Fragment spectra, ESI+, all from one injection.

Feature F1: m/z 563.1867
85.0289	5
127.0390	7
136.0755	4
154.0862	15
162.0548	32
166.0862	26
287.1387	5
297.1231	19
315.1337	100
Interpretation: Formula candidates: C26H31N2O12+, score 0.50. Under C26H31N2O12+: fragment formulas: 315.1337 C17H19N2O4+, 297.1231 C17H17N2O3+, 287.1387 C16H19N2O3+, 166.0862 C9H12NO2+, 162.0548 C9H8NO2+, 154.0862 C8H12NO2+, 136.0755 C8H10NO+, 127.0390 C6H7O3+, 85.0289 C4H5O2+. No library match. It comes off at 4.5 min.

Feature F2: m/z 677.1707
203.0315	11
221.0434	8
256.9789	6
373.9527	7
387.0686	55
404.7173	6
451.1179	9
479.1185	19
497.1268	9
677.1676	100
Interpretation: Likely formula C29H34O17 ([M+Na]+, ion C29H34NaO17+). Another ion of the same compound would help confirm this. Estimated probability 0.79. It comes off at 5.9 min.
Peaks:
m/z 677.1676 C29H34NaO17+ precursor
m/z 497.1268 C20H26NaO13+
m/z 387.0686 C17H16NaO9+
m/z 256.9789 C5H5O12+
m/z 221.0434 C9H10NaO5+
m/z 203.0315 C9H8NaO4+

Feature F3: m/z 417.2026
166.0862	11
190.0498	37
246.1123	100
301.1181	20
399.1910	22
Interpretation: Likely formula C22H28N2O6 ([M+H]+, ion C22H29N2O6+). Estimated probability 0.76. It comes off at 6.0 min.
Peaks:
m/z 399.1910 C22H27N2O5+
m/z 301.1181 C16H17N2O4+
m/z 246.1123 C14H16NO3+
m/z 190.0498 C10H8NO3+
m/z 166.0862 C9H12NO2+

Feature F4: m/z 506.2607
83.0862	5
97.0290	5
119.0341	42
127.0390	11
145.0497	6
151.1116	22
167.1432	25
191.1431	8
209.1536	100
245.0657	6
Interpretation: Best ion formula, uncertain: C23H40NO11+. Estimated probability 0.64. It comes off at 5.3 min.
Peaks:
m/z 245.0657 C10H13O7+
m/z 209.1536 C13H21O2+
m/z 191.1431 C13H19O+
m/z 167.1432 C11H19O+
m/z 151.1116 C10H15O+
m/z 145.0497 C6H9O4+
m/z 127.0390 C6H7O3+
m/z 119.0341 C4H7O4+
m/z 97.0290 C5H5O2+
m/z 83.0862 C6H11+

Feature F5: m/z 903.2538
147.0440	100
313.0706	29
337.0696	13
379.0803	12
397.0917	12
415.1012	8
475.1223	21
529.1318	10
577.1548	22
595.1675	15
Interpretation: Tentatively O=C(C=Cc1ccc(O)cc1)OCC1OC(OC2C(c3c(O)cc4oc(-c5ccc(OC6OC(CO)C(O)C(O)C6O)cc5)cc(=O)c4c3O)OC(CO)C(O)C2O)C(O)C(O)C1O or a related isomer (C42H46O22, [M+H]+). Estimated probability 0.53. It comes off at 2.0 min.
Ranked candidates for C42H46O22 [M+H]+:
O=C(C=Cc1ccc(O)cc1)OCC1OC(OC2C(c3c(O)cc4oc(-c5ccc(OC6OC(CO)C(O)C(O)C6O)cc5)cc(=O)c4c3O)OC(CO)C(O)C2O)C(O)C(O)C1O, p=15%
something else, p=85%
Peaks:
m/z 595.1675 C27H31O15+
m/z 577.1548 C27H29O14+
m/z 397.0917 C21H17O8+
m/z 313.0706 C17H13O6+
m/z 147.0440 C9H7O2+

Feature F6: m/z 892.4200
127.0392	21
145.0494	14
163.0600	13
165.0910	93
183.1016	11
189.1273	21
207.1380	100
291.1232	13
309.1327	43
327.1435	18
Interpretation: Fragments with one fitting formula: 127.0392 C6H7O3+. Formula: undetermined. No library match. It comes off at 5.3 min.

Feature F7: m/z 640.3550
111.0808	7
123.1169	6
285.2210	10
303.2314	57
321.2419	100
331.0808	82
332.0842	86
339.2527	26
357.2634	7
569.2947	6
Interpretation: Best ion formula, uncertain: C29H54NO14+. Another ion of the same compound would help confirm this. Estimated probability 0.51. It comes off at 5.0 min.
Peaks:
m/z 569.2947 C29H45O11+
m/z 357.2634 C20H37O5+
m/z 339.2527 C20H35O4+
m/z 331.0808 C17H15O7+
m/z 321.2419 C20H33O3+
m/z 303.2314 C20H31O2+
m/z 285.2210 C20H29O+
m/z 123.1169 C9H15+
m/z 111.0808 C7H11O+

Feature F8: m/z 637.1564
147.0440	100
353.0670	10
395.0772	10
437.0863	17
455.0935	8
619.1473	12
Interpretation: Best ion formula, uncertain: C32H29O14+. Class: Flavonoids. Estimated probability 0.89. It comes off at 5.1 min.
Peaks:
m/z 619.1473 C32H27O13+
m/z 437.0863 C23H17O9+
m/z 395.0772 C21H15O8+
m/z 353.0670 C19H13O7+
m/z 147.0440 C9H7O2+

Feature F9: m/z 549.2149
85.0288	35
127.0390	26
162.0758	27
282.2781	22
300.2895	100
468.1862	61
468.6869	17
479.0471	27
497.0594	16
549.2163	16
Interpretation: Fragments with one fitting formula: 85.0288 C4H5O2+. Formula: undetermined. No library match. It comes off at 6.2 min.

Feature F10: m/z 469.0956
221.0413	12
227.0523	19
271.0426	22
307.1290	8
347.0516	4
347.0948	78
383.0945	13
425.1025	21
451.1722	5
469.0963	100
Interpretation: Best ion formula, uncertain: C18H22NaO13+. It comes off at 3.6 min.

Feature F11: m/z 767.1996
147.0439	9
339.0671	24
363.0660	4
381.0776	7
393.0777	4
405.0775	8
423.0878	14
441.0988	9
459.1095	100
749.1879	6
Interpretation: The ion is C34H39O20+. A better scan would help confirm this. It comes off at 4.8 min.

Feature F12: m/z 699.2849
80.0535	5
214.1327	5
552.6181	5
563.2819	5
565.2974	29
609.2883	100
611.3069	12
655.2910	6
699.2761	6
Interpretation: Formula candidates: C31H48NaO16+, score 0.10. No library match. It comes off at 5.9 min.

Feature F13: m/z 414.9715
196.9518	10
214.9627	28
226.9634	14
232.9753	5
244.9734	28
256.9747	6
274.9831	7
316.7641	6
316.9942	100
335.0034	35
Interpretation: Likely inorganic or metal-containing ion. Estimated probability 0.80. It comes off at 1.9 min.

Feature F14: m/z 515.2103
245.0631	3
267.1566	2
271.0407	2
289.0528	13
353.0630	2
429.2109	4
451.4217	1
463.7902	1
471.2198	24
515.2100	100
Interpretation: Likely formula C22H36O12 ([M+Na]+, ion C22H36NaO12+). Estimated probability 0.84. It comes off at 3.4 min.
Peaks:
m/z 515.2100 C22H36NaO12+ precursor
m/z 471.2198 C21H36NaO10+
m/z 429.2109 C19H34NaO9+
m/z 289.0528 C9H14NaO9+
m/z 267.1566 C13H24NaO4+
m/z 245.0631 C8H14NaO7+

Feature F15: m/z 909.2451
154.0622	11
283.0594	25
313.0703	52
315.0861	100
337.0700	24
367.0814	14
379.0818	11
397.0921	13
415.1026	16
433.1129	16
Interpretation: Best ion formula, uncertain: C42H46NaO21+. Another ion of the same compound would help confirm this. Estimated probability 0.69. It comes off at 4.9 min.
Peaks:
m/z 379.0818 C21H15O7+
m/z 283.0594 C14H12NaO5+
m/z 154.0622 C8H10O3+•

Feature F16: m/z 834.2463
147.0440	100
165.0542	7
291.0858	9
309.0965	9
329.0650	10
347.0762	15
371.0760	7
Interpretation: Likely formula C38H40O20 ([M+NH4]+, ion C38H44NO20+). Estimated probability 0.89. It comes off at 5.1 min.
Peaks:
m/z 371.0760 C19H15O8+
m/z 347.0762 C17H15O8+
m/z 329.0650 C17H13O7+
m/z 309.0965 C15H17O7+
m/z 291.0858 C15H15O6+
m/z 165.0542 C9H9O3+
m/z 147.0440 C9H7O2+

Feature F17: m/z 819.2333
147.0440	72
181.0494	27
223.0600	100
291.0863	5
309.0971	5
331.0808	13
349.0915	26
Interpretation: Best ion formula, uncertain: C38H43O20+. Another ion of the same compound would help confirm this. Estimated probability 0.83. It comes off at 4.3 min.
Peaks:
m/z 349.0915 C17H17O8+
m/z 331.0808 C17H15O7+
m/z 309.0971 C15H17O7+
m/z 291.0863 C15H15O6+
m/z 223.0600 C11H11O5+
m/z 181.0494 C9H9O4+
m/z 147.0440 C9H7O2+

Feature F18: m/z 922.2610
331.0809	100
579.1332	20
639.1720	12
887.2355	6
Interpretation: Likely formula C41H44O23 ([M+NH4]+, ion C41H48NO23+). Estimated probability 0.77. It comes off at 4.5 min.
Ranked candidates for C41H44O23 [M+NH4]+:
O=C(C=Cc1ccc(O)c(O)c1)OC1C(OC2C(Oc3c(-c4ccc(O)cc4)oc4cc(OC5OC(CO)C(O)C(O)C5O)cc(O)c4c3=O)OC(CO)C(O)C2O)OCC(O)C1O, p=13%
O=C(C=Cc1ccc(O)cc1)OC1C(Oc2c(-c3ccc(O)cc3)oc3cc(O)cc(O)c3c2=O)OC(OC2OC(CO)C(O)C(O)C2O)C(O)C1OC1OC(CO)C(O)C(O)C1O, p=9%
O=C(C=Cc1ccc(O)c(O)c1)OC1C(OC2C(Oc3c(-c4ccc(O)cc4)oc4cc(OC5OC(CO)C(O)C(O)C5O)cc(O)c4c3=O)OCC(O)C2O)OC(CO)C(O)C1O, p=7%
O=C(C=Cc1ccc(O)c(O)c1)OCC1OC(OC2C(Oc3c(-c4ccc(O)cc4)oc4cc(OC5OC(CO)C(O)C(O)C5O)cc(O)c4c3=O)OCC(O)C2O)C(O)C(O)C1O, p=6%
something else, p=65%
Peaks:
m/z 639.1720 C32H31O14+
m/z 331.0809 C17H15O7+

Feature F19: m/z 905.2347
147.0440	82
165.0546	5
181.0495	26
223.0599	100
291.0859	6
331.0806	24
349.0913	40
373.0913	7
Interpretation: Best ion formula, uncertain: C41H45O23+. Another ion of the same compound would help confirm this. Estimated probability 0.75. It comes off at 4.5 min.
Peaks:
m/z 373.0913 C19H17O8+
m/z 349.0913 C17H17O8+
m/z 331.0806 C17H15O7+
m/z 291.0859 C15H15O6+
m/z 223.0599 C11H11O5+
m/z 181.0495 C9H9O4+
m/z 165.0546 C9H9O3+
m/z 147.0440 C9H7O2+

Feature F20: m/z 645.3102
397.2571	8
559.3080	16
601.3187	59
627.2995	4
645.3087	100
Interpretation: Best ion formula, uncertain: C29H50NaO14+. A better scan would help confirm this. Estimated probability 0.72. It comes off at 5.0 min.
Peaks:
m/z 645.3087 C29H50NaO14+ precursor
m/z 627.2995 C29H48NaO13+
m/z 601.3187 C28H50NaO12+
m/z 559.3080 C26H48NaO11+
m/z 397.2571 C20H38NaO6+

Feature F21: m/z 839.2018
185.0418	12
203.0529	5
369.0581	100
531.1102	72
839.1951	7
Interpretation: Best ion formula, uncertain: C38H40NaO20+. Estimated probability 0.84. It comes off at 5.1 min.
Peaks:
m/z 839.1951 C38H40NaO20+ precursor
m/z 531.1102 C23H24NaO13+
m/z 369.0581 C17H14NaO8+
m/z 203.0529 C6H12NaO6+
m/z 185.0418 C6H10NaO5+

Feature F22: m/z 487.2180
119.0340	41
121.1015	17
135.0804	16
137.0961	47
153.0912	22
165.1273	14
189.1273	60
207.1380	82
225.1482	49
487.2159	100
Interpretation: Best ion formula, uncertain: C23H35O11+. Estimated probability 0.83. It comes off at 5.3 min.
Peaks:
m/z 487.2159 C23H35O11+ precursor
m/z 225.1482 C13H21O3+
m/z 207.1380 C13H19O2+
m/z 189.1273 C13H17O+
m/z 165.1273 C11H17O+
m/z 153.0912 C9H13O2+
m/z 137.0961 C9H13O+
m/z 135.0804 C9H11O+
m/z 121.1015 C9H13+
m/z 119.0340 C4H7O4+

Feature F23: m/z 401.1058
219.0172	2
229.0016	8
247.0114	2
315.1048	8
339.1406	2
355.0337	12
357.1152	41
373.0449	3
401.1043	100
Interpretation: Best ion formula, uncertain: C15H22NaO11+. Estimated probability 0.58. It comes off at 3.6 min.
Peaks:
m/z 401.1043 C15H22NaO11+ precursor
m/z 357.1152 C14H22NaO9+
m/z 315.1048 C12H20NaO8+

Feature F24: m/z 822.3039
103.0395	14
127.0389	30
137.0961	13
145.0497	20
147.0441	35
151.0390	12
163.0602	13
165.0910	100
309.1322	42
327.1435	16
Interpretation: Fragments with one fitting formula: 103.0395 C4H7O3+. Formula: undetermined. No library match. It comes off at 4.9 min.

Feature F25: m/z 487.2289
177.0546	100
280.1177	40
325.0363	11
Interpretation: Formula candidates: C22H35N2O10+, score 0.24. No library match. It comes off at 3.5 min.

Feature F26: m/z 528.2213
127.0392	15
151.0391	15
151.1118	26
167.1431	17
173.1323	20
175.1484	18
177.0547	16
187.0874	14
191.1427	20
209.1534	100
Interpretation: Fragments with one fitting formula: 173.1323 C13H17+, 127.0392 C6H7O3+. Formula: undetermined. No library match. It comes off at 4.7 min.

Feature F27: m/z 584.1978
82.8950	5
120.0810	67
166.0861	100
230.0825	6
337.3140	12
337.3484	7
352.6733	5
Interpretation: Formula candidates: C26H34NO14+, score 0.71. Top candidate: [M+NH4]+ of C26H30O14. Under C26H34NO14+: main product ions: 230.0825 C13H12NO3+, 166.0861 C9H12NO2+. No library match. It comes off at 2.6 min.

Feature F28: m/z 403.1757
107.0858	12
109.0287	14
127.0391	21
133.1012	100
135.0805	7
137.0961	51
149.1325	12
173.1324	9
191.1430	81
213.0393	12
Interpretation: Likely formula C22H26O7 ([M+H]+, ion C22H27O7+). Estimated probability 0.81. It comes off at 5.2 min.
Peaks:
m/z 213.0393 C9H9O6+
m/z 191.1430 C13H19O+
m/z 173.1324 C13H17+
m/z 149.1325 C11H17+
m/z 137.0961 C9H13O+
m/z 135.0805 C9H11O+
m/z 133.1012 C10H13+
m/z 127.0391 C6H7O3+
m/z 109.0287 C6H5O2+
m/z 107.0858 C8H11+

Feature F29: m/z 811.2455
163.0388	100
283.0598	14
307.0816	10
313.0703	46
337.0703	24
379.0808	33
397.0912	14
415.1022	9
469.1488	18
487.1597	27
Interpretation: Best ion formula, uncertain: C40H43O18+. Estimated probability 0.51. It comes off at 6.0 min.
Peaks:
m/z 487.1597 C25H27O10+
m/z 469.1488 C25H25O9+
m/z 415.1022 C21H19O9+
m/z 397.0912 C21H17O8+
m/z 379.0808 C21H15O7+
m/z 337.0703 C19H13O6+
m/z 313.0703 C17H13O6+
m/z 307.0816 C15H15O7+
m/z 283.0598 C16H11O5+
m/z 163.0388 C9H7O3+

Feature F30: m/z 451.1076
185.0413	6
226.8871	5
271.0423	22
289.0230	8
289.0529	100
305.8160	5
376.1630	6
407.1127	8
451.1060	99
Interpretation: Likely formula C15H24O14 ([M+Na]+, ion C15H24NaO14+). Another ion of the same compound would help confirm this. Estimated probability 0.84. It comes off at 2.3 min.
Peaks:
m/z 451.1060 C15H24NaO14+ precursor
m/z 289.0529 C9H14NaO9+
m/z 271.0423 C9H12NaO8+

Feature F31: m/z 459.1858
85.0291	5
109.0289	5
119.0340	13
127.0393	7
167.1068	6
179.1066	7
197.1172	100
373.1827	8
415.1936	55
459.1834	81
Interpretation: Fragments with one fitting formula: 127.0393 C6H7O3+, 109.0289 C6H5O2+. Formula: undetermined. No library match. It comes off at 5.3 min.

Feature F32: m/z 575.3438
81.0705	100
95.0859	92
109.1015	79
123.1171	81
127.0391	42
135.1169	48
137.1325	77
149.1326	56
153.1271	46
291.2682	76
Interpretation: Likely formula C29H50O11 ([M+H]+, ion C29H51O11+). Estimated probability 0.83. It comes off at 5.2 min.
Peaks:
m/z 291.2682 C20H35O+
m/z 153.1271 C10H17O+
m/z 149.1326 C11H17+
m/z 137.1325 C10H17+
m/z 135.1169 C10H15+
m/z 127.0391 C6H7O3+
m/z 123.1171 C9H15+
m/z 109.1015 C8H13+
m/z 95.0859 C7H11+
m/z 81.0705 C6H9+

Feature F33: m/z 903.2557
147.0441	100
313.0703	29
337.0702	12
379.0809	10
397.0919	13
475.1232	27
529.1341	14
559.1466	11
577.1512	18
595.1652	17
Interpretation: Tentatively O=C(C=Cc1ccc(O)cc1)OCC1OC(OC2C(c3c(O)cc4oc(-c5ccc(OC6OC(CO)C(O)C(O)C6O)cc5)cc(=O)c4c3O)OC(CO)C(O)C2O)C(O)C(O)C1O or a related isomer (C42H46O22, [M+H]+). Class: Flavonoids. Estimated probability 0.53. It comes off at 3.4 min.
Ranked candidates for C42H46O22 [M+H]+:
O=C(C=Cc1ccc(O)cc1)OCC1OC(OC2C(c3c(O)cc4oc(-c5ccc(OC6OC(CO)C(O)C(O)C6O)cc5)cc(=O)c4c3O)OC(CO)C(O)C2O)C(O)C(O)C1O, p=26%
something else, p=74%
Peaks:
m/z 595.1652 C27H31O15+
m/z 559.1466 C27H27O13+
m/z 529.1341 C26H25O12+
m/z 475.1232 C23H23O11+
m/z 397.0919 C21H17O8+
m/z 379.0809 C21H15O7+
m/z 337.0702 C19H13O6+
m/z 313.0703 C17H13O6+
m/z 147.0441 C9H7O2+

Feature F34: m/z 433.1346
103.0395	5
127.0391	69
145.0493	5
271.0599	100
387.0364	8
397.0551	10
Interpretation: [M+H]+ of C18H24O12; probably Licoagroside B, Cc1occc(=O)c1OC1OC(COC(=O)CC(C)(O)CC(=O)O)C(O)C(O)C1O or a near isomer. Estimated probability 0.72. It comes off at 3.7 min.
Ranked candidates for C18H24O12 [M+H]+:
Licoagroside B, Cc1occc(=O)c1OC1OC(COC(=O)CC(C)(O)CC(=O)O)C(O)C(O)C1O, p=39%
something else, p=61%
Peaks:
m/z 271.0599 C15H11O5+
m/z 145.0493 C6H9O4+
m/z 127.0391 C6H7O3+
m/z 103.0395 C4H7O3+

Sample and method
Organism or sample type: Oxalis triangularis
Instrument: Orbitrap Fusion
Material: leaf
Setting: botanical garden, adult live plants
Dataset: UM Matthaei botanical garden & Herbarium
Keywords: Plant peptides
